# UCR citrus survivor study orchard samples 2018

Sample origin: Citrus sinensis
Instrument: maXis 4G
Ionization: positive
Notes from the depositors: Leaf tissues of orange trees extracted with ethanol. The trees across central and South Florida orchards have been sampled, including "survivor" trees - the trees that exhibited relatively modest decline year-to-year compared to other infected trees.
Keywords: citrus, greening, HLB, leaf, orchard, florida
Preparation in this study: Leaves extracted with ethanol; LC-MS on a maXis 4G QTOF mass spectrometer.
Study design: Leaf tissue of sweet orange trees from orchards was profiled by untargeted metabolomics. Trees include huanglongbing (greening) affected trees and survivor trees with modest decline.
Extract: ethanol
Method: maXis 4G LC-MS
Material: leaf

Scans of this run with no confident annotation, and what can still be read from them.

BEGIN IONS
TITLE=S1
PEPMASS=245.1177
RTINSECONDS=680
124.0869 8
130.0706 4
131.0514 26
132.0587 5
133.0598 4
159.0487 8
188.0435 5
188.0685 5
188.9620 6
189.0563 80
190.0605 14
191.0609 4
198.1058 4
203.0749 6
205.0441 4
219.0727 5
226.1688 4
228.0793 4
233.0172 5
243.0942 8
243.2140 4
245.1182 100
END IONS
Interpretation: Composition C15H17O3+; not identified further.

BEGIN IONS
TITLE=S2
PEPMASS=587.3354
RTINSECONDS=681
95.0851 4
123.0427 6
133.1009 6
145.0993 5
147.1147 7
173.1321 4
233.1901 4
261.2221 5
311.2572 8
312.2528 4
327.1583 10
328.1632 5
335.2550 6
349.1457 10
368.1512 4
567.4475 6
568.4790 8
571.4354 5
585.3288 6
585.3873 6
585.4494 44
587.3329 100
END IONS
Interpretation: Fragments with one fitting formula: 173.1321 C13H17+, 133.1009 C10H13+, 95.0851 C7H11+.

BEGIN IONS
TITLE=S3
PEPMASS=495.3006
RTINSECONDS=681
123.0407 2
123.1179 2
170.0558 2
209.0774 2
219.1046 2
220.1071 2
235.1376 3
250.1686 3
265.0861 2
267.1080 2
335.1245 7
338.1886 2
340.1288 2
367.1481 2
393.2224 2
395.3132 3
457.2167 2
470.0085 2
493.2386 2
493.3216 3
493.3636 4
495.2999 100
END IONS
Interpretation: Composition C29H45NaO3P+; not identified further. This ion alone may not settle the call.

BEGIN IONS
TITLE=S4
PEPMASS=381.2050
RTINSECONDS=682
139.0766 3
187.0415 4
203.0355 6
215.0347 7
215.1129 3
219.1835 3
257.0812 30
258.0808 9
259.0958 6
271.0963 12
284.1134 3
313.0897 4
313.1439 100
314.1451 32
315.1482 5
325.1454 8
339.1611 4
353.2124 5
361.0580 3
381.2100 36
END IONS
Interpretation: Ion formula probably C22H30NaO4+. This scan alone may not settle the call.

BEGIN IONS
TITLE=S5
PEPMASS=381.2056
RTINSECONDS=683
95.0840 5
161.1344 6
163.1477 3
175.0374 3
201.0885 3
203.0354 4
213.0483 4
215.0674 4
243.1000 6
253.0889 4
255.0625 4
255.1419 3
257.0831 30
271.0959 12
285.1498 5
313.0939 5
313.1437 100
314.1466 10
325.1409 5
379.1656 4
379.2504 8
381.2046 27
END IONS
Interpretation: Ion formula probably C22H30NaO4+. This scan alone may not settle the call.

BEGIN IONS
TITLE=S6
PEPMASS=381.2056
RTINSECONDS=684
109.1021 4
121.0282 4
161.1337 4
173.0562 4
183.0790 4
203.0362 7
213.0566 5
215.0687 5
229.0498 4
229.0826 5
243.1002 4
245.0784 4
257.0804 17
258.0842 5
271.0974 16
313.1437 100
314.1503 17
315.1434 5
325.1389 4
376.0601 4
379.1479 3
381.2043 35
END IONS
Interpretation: Ion formula probably C22H30NaO4+. This scan alone may not settle the call.

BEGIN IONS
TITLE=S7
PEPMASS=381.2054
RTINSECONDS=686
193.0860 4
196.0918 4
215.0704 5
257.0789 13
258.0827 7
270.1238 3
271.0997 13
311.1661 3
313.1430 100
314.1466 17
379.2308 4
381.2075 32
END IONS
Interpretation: Ion formula probably C22H30NaO4+. This scan alone may not settle the call.

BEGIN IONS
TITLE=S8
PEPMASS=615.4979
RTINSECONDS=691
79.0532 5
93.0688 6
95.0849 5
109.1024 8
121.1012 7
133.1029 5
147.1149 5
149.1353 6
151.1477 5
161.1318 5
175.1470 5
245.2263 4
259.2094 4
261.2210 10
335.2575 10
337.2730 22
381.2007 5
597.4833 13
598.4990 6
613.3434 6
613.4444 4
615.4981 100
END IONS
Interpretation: Ion formula probably C39H67O5+. This scan alone may not settle the call.

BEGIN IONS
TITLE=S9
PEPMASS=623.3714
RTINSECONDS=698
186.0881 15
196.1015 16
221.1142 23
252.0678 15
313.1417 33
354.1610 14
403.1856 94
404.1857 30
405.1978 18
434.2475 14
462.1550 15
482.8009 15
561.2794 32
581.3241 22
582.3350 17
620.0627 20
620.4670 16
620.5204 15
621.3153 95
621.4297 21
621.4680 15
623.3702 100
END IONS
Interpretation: Losses from the precursor: C3H6 to 581.3241.

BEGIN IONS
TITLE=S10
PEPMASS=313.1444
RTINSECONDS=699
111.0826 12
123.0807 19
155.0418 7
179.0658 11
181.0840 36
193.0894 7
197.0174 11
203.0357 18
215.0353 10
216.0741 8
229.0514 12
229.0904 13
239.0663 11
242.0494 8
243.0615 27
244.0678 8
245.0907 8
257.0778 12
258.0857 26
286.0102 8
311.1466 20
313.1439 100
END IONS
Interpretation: Composition C19H21O4+; not identified further. This scan alone may not settle the call.

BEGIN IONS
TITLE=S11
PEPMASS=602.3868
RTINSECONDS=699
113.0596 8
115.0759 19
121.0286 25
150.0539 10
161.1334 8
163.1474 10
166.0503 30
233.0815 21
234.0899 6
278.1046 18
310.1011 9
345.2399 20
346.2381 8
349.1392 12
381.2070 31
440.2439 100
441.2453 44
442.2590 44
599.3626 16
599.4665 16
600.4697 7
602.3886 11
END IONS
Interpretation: Fragments with one fitting formula: 115.0759 C6H11O2+, 113.0596 C6H9O2+.

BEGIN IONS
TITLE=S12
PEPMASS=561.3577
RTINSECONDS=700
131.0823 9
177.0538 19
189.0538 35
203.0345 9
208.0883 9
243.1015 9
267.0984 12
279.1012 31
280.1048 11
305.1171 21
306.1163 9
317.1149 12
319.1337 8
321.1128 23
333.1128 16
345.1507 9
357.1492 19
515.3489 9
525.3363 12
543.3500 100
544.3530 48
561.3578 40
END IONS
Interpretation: Ion formula probably C36H49O5+.
Fragment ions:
177.0538 = C10H9O3+
189.0538 = C11H9O3+
203.0345 = C11H7O4+
243.1015 = C15H15O3+
279.1012 = C18H15O3+
305.1171 = C20H17O3+
319.1337 = C21H19O3+
321.1128 = C20H17O4+
333.1128 = C21H17O4+
525.3363 = C36H45O3+
561.3578 = C36H49O5+ precursor

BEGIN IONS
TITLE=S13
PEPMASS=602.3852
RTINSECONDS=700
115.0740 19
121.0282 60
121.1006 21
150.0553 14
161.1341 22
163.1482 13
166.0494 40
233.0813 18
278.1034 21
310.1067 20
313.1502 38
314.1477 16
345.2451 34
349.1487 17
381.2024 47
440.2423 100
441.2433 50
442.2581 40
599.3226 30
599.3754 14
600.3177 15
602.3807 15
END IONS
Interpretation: Fragments with one fitting formula: 163.1482 C12H19+, 121.1006 C9H13+.

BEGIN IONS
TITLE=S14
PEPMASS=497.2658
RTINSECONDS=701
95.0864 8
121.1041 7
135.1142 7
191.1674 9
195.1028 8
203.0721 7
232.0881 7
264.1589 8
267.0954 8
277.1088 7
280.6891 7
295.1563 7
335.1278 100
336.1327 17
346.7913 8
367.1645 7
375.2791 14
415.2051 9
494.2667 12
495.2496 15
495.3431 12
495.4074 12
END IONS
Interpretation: Candidate ion formulas, none certain: C28H37N2O6+ 0.10.

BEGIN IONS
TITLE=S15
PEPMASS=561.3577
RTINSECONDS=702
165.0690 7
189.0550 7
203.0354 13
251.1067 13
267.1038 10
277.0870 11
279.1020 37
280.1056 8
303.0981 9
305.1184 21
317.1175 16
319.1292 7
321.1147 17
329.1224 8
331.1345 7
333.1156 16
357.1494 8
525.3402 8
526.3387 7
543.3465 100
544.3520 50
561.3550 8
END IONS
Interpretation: Ion formula probably C36H49O5+.
Fragment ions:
165.0690 = C13H9+
189.0550 = C11H9O3+
251.1067 = C17H15O2+
279.1020 = C18H15O3+
317.1175 = C21H17O3+
543.3465 = C36H47O4+
561.3550 = C36H49O5+ precursor

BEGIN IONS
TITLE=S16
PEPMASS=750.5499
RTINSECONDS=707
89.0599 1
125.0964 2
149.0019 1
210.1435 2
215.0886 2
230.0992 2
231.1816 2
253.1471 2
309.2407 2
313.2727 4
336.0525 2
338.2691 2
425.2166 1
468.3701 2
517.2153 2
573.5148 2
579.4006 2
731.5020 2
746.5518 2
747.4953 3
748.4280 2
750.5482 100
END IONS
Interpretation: Composition C41H77NNaO9+; not identified further. This ion alone may not settle the call.

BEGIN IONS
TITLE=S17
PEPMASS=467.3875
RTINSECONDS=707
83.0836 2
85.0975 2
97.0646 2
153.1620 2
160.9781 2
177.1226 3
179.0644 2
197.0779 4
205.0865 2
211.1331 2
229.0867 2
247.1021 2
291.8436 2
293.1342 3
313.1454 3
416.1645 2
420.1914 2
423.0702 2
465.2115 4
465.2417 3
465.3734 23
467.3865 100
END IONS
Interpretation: Fragments with one fitting formula: 97.0646 C6H9O+.

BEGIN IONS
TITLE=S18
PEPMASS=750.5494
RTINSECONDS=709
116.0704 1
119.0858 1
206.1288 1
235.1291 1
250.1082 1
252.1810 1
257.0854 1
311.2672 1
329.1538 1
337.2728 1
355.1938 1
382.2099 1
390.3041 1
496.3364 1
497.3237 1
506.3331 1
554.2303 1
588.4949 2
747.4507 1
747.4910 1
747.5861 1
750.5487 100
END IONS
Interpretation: Tentatively the lipid HexCer 35:2;O3 (C41H77NO9, [M+Na]+).

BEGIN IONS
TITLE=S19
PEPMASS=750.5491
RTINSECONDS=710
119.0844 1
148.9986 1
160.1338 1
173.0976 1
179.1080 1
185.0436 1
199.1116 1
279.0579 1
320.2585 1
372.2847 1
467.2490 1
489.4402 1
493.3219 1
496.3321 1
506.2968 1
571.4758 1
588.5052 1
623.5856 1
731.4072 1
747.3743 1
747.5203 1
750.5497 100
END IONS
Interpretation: Composition C41H77NNaO9+; not identified further. This ion alone may not settle the call.

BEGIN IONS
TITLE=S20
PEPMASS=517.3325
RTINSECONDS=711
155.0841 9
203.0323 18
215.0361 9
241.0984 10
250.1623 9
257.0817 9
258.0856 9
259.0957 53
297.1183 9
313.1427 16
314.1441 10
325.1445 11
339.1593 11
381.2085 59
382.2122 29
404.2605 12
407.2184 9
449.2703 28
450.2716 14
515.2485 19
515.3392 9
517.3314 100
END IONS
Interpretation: Losses from the precursor: C5H8 to 449.2703.

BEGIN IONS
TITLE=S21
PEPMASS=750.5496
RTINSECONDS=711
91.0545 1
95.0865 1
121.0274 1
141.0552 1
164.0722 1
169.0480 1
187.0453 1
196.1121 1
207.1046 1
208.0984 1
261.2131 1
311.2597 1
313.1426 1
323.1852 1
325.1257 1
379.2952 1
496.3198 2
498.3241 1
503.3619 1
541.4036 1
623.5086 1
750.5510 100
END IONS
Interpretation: Ion formula probably C41H77NNaO9+. This ion alone may not settle the call.
Fragment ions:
91.0545 = C7H7+
95.0865 = C7H11+
121.0274 = C7H5O2+
141.0552 = C7H9O3+
169.0480 = C6H10NaO4+
187.0453 = C4H11O8+
196.1121 = C14H14N+
207.1046 = C15H13N+•
311.2597 = C22H33N+•
313.1426 = C19H21O4+
323.1852 = C18H27O5+
325.1257 = C14H22NaO7+
623.5086 = C34H71O9+
750.5510 = C41H77NNaO9+ precursor

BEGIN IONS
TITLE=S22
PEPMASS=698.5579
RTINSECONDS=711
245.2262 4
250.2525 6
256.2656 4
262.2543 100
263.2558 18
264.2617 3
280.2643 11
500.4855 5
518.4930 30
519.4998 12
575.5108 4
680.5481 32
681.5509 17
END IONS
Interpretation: Composition C40H76NO8+; not identified further.
